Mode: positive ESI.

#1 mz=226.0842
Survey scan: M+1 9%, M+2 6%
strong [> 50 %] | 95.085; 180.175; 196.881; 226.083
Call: Composition C9H17KNO3+; not identified further. Another ion of the same compound would help confirm this. Retention time: 29 s. Collision energy 30.

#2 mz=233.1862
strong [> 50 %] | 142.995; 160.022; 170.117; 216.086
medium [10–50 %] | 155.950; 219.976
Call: Tentative composition C11H25N2O3+. Much of the strong signal is not assigned to this ion. The spectrum may be mixed. Retention time: 29 s. Collision energy 30.

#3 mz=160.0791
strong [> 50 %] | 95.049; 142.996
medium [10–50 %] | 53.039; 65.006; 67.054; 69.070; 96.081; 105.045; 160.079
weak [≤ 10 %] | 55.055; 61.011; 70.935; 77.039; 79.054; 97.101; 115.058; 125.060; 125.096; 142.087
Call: Tentatively 6-methylsulfinylhexanenitrile, C[S+]([O-])CCCCCC#N or a related isomer (C7H13NOS, [M+H]+). Confidence 0.51. Retention time: 30 s. Collision energy 30.
Chance of each structure for C7H13NOS [M+H]+: 6-methylsulfinylhexanenitrile, C[S+]([O-])CCCCCC#N 37% | 6-(methylthio)hexanenitrile oxide, CSCCCCCC#[N+][O-] 7% | not listed 56%
Annotated peaks: 53.039: C4H5+ loss of C3H9NOS | 65.006: CH5OS+ loss of C6H9N | 67.054: C5H7+ loss of C2H7NOS | 69.070: C5H9+ loss of C2H5NOS | 77.039: C6H5+ loss of CH9NOS | 79.054: C6H7+ loss of CH7NOS | 95.049: C6H7O+ loss of CH7NS | 96.081: C6H10N+ loss of CH4OS | 115.058: C6H11S+ loss of CH3NO | 160.079: C7H14NOS+ (precursor)

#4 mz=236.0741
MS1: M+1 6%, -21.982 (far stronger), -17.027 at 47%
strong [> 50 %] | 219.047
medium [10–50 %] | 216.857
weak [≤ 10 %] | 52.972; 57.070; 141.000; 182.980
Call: Likely Diphenylsulfone, O=S(=O)(c1ccccc1)c1ccccc1 (C12H10O2S, [M+NH4]+). Confidence 0.74. Retention time: 30 s. Collision energy 30.
Chance of each structure for C12H10O2S [M+NH4]+: Diphenylsulfone, O=S(=O)(c1ccccc1)c1ccccc1 74% | not listed 26%
Annotated peaks: 57.070: C4H9+ loss of C8H5NO2S | 141.000: C6H5O2S+ (piece *S(=O)(=O)c1ccccc1) | 219.047: C12H11O2S+ loss of NH3

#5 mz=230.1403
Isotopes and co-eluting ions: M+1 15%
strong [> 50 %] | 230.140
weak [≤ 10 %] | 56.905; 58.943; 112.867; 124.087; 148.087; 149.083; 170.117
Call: Composition C12H16N5+; not identified further. Class: Diazines. This scan alone may not settle the call. Confidence 0.98. Retention time: 30 s. Collision energy 30.
Annotated peaks: 124.087: C6H10N3+ loss of C6H6N2 | 148.087: C8H10N3+ loss of C4H6N2 | 149.083: C7H9N4+ loss of C5H7N | 230.140: C12H16N5+ (precursor)

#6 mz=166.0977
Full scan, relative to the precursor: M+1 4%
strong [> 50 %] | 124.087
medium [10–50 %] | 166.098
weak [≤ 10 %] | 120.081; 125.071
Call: Ion C8H12N3O+, likely [M+H]+ of C8H11N3O; structure open. Confidence 0.86. Retention time: 30 s. Collision energy 30.
Annotated peaks: 124.087: C6H10N3+ loss of C2H2O | 125.071: C6H9N2O+ loss of C2H3N | 166.098: C8H12N3O+ (precursor)

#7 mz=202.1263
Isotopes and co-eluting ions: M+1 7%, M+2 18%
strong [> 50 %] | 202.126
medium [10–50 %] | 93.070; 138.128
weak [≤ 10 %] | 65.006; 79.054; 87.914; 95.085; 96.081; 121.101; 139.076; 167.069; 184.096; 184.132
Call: [M+H]+ of C10H19NOS; probably 9-methanesulfinylnonanenitrile, C[S+]([O-])CCCCCCCCC#N or a near isomer. Class: Sulfoxides. Confidence 0.89. Retention time: 31 s. Collision energy 30.
Chance of each structure for C10H19NOS [M+H]+: 9-methanesulfinylnonanenitrile, C[S+]([O-])CCCCCCCCC#N 46% | not listed 54%
Annotated peaks: 65.006: CH5OS+ loss of C9H15N | 79.054: C6H7+ loss of C4H13NOS | 93.070: C7H9+ loss of C3H11NOS | 95.085: C7H11+ loss of C3H9NOS | 96.081: C6H10N+ loss of C4H10OS | 121.101: C9H13+ loss of CH7NOS | 138.128: C9H16N+ loss of CH4OS | 202.126: C10H20NOS+ (precursor)

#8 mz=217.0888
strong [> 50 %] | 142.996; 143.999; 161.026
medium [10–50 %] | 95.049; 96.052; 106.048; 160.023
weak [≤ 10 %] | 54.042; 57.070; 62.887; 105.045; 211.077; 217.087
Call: Likely magnesium adduct ion: MgC4H16N3O4Na+. Confidence 0.55. Retention time: 31 s. Collision energy 30.

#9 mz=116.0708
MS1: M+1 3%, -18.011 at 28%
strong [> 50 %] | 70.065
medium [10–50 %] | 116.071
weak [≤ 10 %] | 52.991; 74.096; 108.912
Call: Ion C5H10NO2+, likely [M+H]+ of C5H9NO2; structure open. Class: Carboxylic acids and derivatives. Confidence 0.85. Retention time: 32 s. Collision energy 30.
Chance of each structure for C5H9NO2 [M+H]+: Proline, O=C(O)C1CCCN1 36% | not listed 64%
Annotated peaks: 70.065: C4H8N+ loss of CH2O2 | 116.071: C5H10NO2+ (precursor)

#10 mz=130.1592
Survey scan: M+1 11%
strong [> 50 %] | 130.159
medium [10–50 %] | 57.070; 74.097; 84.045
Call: Composition C8H20N+; not identified further. Class: Organonitrogen compounds. Confidence 1.00. Retention time: 32 s. Collision energy 30.
Annotated peaks: 57.070: C4H9+ loss of C4H11N | 74.097: C4H12N+ loss of C4H8 | 130.159: C8H20N+ (precursor)

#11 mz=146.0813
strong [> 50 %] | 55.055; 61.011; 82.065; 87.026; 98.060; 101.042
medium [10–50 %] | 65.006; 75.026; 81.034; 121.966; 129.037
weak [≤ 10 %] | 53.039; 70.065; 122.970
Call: Tentatively N-Isobutyrylglycine, CC(C)C(=O)NCC(=O)O or a related isomer (C6H11NO3, [M+H]+). The spectrum may be mixed. Retention time: 32 s. Collision energy 30.

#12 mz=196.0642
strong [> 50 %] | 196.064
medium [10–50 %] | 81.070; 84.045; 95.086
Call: Likely MES, O=S(=O)(O)CCN1CCOCC1 (C6H13NO4S, [M+H]+). This scan alone may not settle the call. Confidence 0.88. The spectrum may be mixed. Retention time: 32 s. Collision energy 30.
Chance of each structure for C6H13NO4S [M+H]+: MES, O=S(=O)(O)CCN1CCOCC1 88% | not listed 12%
Annotated peaks: 81.070: C6H9+ loss of H5NO4S | 84.045: C4H6NO+ loss of C2H8O3S | 196.064: C6H14NO4S+ (precursor)

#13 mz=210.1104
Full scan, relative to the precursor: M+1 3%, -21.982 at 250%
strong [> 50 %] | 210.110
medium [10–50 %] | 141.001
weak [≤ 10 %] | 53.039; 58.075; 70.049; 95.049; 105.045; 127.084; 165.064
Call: Composition C9H17NNaO3+; not identified further. Another ion of the same compound would help confirm this. Retention time: 32 s. Collision energy 30.

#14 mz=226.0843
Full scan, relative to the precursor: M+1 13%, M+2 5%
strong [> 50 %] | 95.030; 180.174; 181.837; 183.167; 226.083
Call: Composition C9H17KNO3+; not identified further. Another ion of the same compound would help confirm this. Retention time: 33 s. Collision energy 30.

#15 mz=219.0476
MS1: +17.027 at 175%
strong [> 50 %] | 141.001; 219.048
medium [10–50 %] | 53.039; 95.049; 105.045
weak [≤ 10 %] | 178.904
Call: Likely Diphenylsulfone, O=S(=O)(c1ccccc1)c1ccccc1 (C12H10O2S, [M+H]+). Class: Benzene and substituted derivatives. Confidence 0.90. Retention time: 33 s. Collision energy 30.
Chance of each structure for C12H10O2S [M+H]+: Diphenylsulfone, O=S(=O)(c1ccccc1)c1ccccc1 90% | not listed 10%
Annotated peaks: 53.039: C4H5+ loss of C8H6O2S | 95.049: C6H7O+ loss of C6H4OS | 141.001: C6H5O2S+ (piece *S(=O)(=O)c1ccccc1) | 219.048: C12H11O2S+ (precursor)

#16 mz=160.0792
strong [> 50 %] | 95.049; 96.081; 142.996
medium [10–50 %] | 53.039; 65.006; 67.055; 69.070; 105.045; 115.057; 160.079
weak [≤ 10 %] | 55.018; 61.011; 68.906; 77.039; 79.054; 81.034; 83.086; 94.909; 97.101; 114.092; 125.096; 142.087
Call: Tentatively 6-methylsulfinylhexanenitrile, C[S+]([O-])CCCCCC#N or a related isomer (C7H13NOS, [M+H]+). Confidence 0.51. Retention time: 33 s. Collision energy 30.
Chance of each structure for C7H13NOS [M+H]+: 6-methylsulfinylhexanenitrile, C[S+]([O-])CCCCCC#N 37% | 6-(methylthio)hexanenitrile oxide, CSCCCCCC#[N+][O-] 7% | not listed 56%
Annotated peaks: 53.039: C4H5+ loss of C3H9NOS | 61.011: C2H5S+ loss of C5H9NO | 65.006: CH5OS+ loss of C6H9N | 67.055: C5H7+ loss of C2H7NOS | 69.070: C5H9+ loss of C2H5NOS | 77.039: C6H5+ loss of CH9NOS | 79.054: C6H7+ loss of CH7NOS | 83.086: C6H11+ loss of CH3NOS | 95.049: C6H7O+ loss of CH7NS | 96.081: C6H10N+ loss of CH4OS | 115.057: C6H11S+ loss of CH3NO | 160.079: C7H14NOS+ (precursor)

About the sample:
Organism or sample type: Arabidopsis thaliana
MS platform: Thermo Q Exactive HF hybrid Orbitrap
Method: HILIC amide, positive mode
Material: plant tissue
Dataset: Arabidopsis Nit1 knockout metabolomics
